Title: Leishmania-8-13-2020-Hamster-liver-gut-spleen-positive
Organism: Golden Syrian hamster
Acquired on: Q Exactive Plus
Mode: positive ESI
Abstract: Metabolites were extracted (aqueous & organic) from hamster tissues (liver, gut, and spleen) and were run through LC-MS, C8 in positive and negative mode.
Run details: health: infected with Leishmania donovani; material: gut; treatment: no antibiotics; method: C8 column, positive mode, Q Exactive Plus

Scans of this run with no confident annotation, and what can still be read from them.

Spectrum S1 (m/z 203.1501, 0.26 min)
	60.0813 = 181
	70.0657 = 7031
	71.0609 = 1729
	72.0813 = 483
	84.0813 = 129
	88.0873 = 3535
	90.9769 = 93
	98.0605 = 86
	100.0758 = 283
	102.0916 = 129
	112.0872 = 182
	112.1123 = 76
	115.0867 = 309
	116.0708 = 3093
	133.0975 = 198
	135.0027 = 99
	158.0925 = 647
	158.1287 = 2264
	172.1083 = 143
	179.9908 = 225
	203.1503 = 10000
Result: [M+H]+ of C8H18N4O2; best candidate, uncertain: Symmetric dimethylarginine, CN=C(NC)NCCCC(N)C(=O)O. Estimated probability 0.52.
Possible structures for C8H18N4O2 [M+H]+ (probability): 0.52 Symmetric dimethylarginine, CN=C(NC)NCCCC(N)C(=O)O | 0.12 N,N-dimethylarginine, [H]N=C(NCCCC(N)C(=O)O)N(C)C | 0.36 something else
Peak formulas, by exact mass: 203.1503 C8H19N4O2+ precursor | 158.1287 C7H16N3O+ loss of CH3NO | 158.0925 C6H12N3O2+ loss of C2H7N | 116.0708 C5H10NO2+ loss of C3H9N3 | 115.0867 C5H11N2O+ loss of C3H8N2O | 100.0758 C5H10NO+ | 88.0873 C3H10N3+ | 72.0813 C4H10N+ | 71.0609 C3H7N2+ | 70.0657 C4H8N+

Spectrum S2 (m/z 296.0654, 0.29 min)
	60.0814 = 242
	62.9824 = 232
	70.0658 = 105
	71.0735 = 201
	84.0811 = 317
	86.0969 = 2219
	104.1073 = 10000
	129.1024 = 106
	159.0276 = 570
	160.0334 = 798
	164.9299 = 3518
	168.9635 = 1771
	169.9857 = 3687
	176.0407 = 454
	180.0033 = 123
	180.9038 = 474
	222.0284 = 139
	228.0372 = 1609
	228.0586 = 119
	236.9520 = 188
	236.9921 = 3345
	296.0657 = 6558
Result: [M+K]+ of C8H20NO6P, probably Glycero-3-phosphocholine, C[N+](C)(C)CCOP(=O)([O-])OCC(O)CO. Class: Glycerophospholipids. Estimated probability 0.87.
Possible structures for C8H20NO6P [M+K]+ (probability): 0.87 Glycero-3-phosphocholine, C[N+](C)(C)CCOP(=O)([O-])OCC(O)CO | 0.13 something else
Peak formulas, by exact mass: 296.0657 C8H20KNO6P+ precursor | 236.9921 C5H11KO6P+ loss of C3H9N | 104.1073 C5H14NO+ choline | 86.0969 C5H12N+

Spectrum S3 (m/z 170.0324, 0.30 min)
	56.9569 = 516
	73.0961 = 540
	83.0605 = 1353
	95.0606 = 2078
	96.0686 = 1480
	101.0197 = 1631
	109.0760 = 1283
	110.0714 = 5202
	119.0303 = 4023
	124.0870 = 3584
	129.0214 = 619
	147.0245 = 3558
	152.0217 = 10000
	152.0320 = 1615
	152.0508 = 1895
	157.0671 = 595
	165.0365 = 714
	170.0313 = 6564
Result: Ion formula probably C4H9KN3O2+. Another ion of the same compound would help confirm this.

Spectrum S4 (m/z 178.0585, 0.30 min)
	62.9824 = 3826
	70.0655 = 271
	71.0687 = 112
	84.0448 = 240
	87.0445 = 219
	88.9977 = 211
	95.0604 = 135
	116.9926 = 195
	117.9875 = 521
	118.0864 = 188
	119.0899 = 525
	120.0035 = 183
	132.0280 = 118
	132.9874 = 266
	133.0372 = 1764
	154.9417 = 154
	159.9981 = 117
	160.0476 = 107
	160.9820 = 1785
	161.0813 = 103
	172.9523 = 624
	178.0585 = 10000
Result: Ion formula C6H9N3NaO2+; adduct and structure open.

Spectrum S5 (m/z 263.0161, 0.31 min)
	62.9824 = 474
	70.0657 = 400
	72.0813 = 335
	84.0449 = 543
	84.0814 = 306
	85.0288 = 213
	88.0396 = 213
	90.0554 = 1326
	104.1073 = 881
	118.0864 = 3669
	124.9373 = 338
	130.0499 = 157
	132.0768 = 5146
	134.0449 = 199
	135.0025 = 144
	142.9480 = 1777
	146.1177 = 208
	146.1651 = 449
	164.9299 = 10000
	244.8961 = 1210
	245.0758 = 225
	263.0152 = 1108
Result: Likely inorganic or metal-containing ion. A better scan would help confirm this. Estimated probability 0.78.

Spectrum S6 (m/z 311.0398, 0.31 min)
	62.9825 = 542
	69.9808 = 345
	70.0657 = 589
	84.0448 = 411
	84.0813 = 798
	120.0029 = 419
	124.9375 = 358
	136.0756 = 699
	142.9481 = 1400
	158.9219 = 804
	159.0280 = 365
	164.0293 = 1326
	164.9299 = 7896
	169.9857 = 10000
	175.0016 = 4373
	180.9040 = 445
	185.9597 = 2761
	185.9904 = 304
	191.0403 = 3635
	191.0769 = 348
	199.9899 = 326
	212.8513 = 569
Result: Fragments with one fitting formula: 84.0813 C5H10N+, 70.0657 C4H8N+. No confident formula. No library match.

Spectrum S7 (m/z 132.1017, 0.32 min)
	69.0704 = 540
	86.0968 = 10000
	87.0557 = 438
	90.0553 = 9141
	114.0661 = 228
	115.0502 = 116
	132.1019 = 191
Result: [M+H]+ of C6H13NO2; a weak lead is Leucine, CC(C)CC(N)C(=O)O or something close to it. Class: Carboxylic acids and derivatives. Estimated probability 0.55.
Possible structures for C6H13NO2 [M+H]+ (probability): 0.55 Leucine, CC(C)CC(N)C(=O)O | 0.06 Isoleucine, CCC(C)C(N)C(=O)O | 0.39 something else
Peak formulas, by exact mass: 132.1019 C6H14NO2+ precursor | 90.0553 C3H8NO2+ loss of C3H6 | 86.0968 C5H12N+ loss of CH2O2 | 69.0704 C5H9+ loss of CH5NO2

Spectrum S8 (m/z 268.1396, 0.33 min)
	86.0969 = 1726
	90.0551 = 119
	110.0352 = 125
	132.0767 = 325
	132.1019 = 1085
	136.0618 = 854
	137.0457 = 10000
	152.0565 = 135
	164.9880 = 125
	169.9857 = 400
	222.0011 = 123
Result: C11H18N5O3+; most likely C11H17N5O3 as [M+H]+. No structure assigned. Class: Carboxylic acids and derivatives. Estimated probability 0.90.
Peak formulas, by exact mass: 137.0457 C5H5N4O+ | 136.0618 C5H6N5+ | 132.1019 C6H14NO2+ | 86.0969 C5H12N+
